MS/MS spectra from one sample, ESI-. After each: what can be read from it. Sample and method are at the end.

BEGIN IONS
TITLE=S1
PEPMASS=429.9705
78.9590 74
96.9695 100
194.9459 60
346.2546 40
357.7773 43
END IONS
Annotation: Likely inorganic or metal-containing ion.

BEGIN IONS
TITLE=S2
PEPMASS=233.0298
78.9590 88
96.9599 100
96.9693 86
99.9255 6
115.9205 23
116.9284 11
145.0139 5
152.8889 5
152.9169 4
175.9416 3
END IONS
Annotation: Tentative composition C8H9O8-. This ion alone may not settle the call. Much of the strong signal is not assigned to this ion.

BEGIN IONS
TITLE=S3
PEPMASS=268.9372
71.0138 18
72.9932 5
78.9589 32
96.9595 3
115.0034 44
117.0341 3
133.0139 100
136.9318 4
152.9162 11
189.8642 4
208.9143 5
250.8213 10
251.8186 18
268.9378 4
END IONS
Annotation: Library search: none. No formula scored well.

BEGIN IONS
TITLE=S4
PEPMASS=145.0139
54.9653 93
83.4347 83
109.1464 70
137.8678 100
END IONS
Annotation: Composition C5H5O5-; not identified further. Much of the strong signal is not assigned to this ion.

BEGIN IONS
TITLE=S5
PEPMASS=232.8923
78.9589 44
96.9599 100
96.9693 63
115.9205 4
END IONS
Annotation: Likely salt cluster ion: H3O8SPK-.

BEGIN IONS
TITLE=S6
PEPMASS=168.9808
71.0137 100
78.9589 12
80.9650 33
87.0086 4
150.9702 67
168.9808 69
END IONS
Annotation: Peaks explained: 150.9702 C3H3O5S-, 80.9650 HO3S-, 71.0137 C3H3O2-. Likely 3-sulfolactic acid, O=C(O)C(O)CS(=O)(=O)O (C3H6O6S, [M-H]-).
Structure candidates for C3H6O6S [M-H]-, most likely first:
  0.77 3-sulfolactic acid, O=C(O)C(O)CS(=O)(=O)O
  0.23 not listed

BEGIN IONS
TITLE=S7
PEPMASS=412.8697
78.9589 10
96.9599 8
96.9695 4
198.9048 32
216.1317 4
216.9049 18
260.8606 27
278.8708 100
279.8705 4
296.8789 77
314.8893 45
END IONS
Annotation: Likely inorganic or metal-containing ion.

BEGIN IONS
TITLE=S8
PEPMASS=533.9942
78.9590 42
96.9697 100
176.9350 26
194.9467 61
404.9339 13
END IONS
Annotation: Likely inorganic or metal-containing ion.

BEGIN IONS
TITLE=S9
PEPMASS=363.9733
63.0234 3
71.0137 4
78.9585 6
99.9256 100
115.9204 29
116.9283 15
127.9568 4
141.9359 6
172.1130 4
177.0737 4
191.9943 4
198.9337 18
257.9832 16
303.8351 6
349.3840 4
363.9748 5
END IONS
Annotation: Likely inorganic or metal-containing ion.

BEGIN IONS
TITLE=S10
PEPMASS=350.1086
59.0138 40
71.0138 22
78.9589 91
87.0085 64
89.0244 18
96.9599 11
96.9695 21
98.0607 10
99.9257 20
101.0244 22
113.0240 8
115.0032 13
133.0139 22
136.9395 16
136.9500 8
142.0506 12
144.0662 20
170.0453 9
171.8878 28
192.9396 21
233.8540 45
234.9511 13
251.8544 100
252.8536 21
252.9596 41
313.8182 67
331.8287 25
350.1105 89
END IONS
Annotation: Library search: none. No formula scored well. Small ions: 144.0662 C6H10NO3-, 142.0506 C6H8NO3-, 115.0032 C4H3O4-, 101.0244 C4H5O3-, 89.0244 C3H5O3-, 87.0085 C3H3O3-, 71.0138 C3H3O2-, 59.0138 C2H3O2-.

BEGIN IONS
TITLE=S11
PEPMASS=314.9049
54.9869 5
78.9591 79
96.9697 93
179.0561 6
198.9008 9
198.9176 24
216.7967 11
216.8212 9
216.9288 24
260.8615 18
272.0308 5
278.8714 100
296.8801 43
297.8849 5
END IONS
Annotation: Likely inorganic or metal-containing ion.

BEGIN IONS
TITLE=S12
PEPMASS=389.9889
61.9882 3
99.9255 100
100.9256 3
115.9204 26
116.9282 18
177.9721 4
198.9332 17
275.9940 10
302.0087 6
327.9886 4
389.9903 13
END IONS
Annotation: Likely inorganic or metal-containing ion.

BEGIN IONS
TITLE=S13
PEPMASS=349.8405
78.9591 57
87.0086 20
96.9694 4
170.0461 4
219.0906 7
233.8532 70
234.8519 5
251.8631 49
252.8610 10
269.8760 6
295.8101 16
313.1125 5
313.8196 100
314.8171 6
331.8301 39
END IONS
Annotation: Likely inorganic or metal-containing ion.

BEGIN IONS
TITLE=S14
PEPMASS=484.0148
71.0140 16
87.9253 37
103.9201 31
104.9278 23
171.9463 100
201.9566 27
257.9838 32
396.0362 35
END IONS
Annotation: Likely inorganic or metal-containing ion.

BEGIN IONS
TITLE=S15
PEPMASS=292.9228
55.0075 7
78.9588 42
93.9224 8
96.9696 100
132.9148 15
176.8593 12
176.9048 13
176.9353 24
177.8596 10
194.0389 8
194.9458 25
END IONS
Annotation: Likely inorganic or metal-containing ion.

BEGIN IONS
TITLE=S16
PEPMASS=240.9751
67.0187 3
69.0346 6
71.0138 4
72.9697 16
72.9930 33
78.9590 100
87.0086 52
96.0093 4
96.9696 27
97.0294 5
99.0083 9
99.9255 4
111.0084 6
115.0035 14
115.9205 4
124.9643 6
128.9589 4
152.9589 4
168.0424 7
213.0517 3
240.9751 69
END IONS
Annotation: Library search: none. Ranked ion formulas (unconfirmed): C5H6O9P- (75% of fragment height). The first would be C5H7O9P as [M-H]-. Assuming C5H6O9P-: main product ions: 87.0086 C3H3O3-, 78.9590 O3P-, 72.9930 C2HO3-.

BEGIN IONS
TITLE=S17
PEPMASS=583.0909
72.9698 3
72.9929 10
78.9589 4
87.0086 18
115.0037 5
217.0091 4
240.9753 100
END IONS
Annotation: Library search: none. No formula scored well. Small ions: 115.0037 C4H3O4-, 87.0086 C3H3O3-, 72.9929 C2HO3-.

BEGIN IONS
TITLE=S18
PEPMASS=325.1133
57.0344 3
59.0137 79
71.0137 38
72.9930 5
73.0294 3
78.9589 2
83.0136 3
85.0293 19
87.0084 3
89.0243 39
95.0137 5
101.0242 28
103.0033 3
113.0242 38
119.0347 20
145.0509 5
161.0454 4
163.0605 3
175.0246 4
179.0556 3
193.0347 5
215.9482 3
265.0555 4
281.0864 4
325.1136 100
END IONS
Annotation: Main product ions: 113.0242 C5H5O3-, 89.0243 C3H5O3-, 71.0137 C3H3O2-, 59.0137 C2H3O2-. Tentatively CC1OC(OC2OC(CO)C(O)C(O)C2O)C(O)C(O)C1O or a related isomer (C12H22O10, [M-H]-). Likely class: Organooxygen compounds.
Structure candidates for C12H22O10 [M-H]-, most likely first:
  0.34 CC1OC(OC2OC(CO)C(O)C(O)C2O)C(O)C(O)C1O
  0.04 OCC1OC(OC2C(CO)OCC(O)C2O)C(O)C(O)C1O
  0.04 beta-Glcp-(1->3)-Fucp, CC1OC(O)C(O)C(OC2OC(CO)C(O)C(O)C2O)C1O
  0.58 not listed

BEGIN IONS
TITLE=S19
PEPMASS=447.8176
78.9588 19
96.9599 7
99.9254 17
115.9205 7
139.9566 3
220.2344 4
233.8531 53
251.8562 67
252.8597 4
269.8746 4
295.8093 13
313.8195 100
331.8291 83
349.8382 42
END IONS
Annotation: Likely inorganic or metal-containing ion.
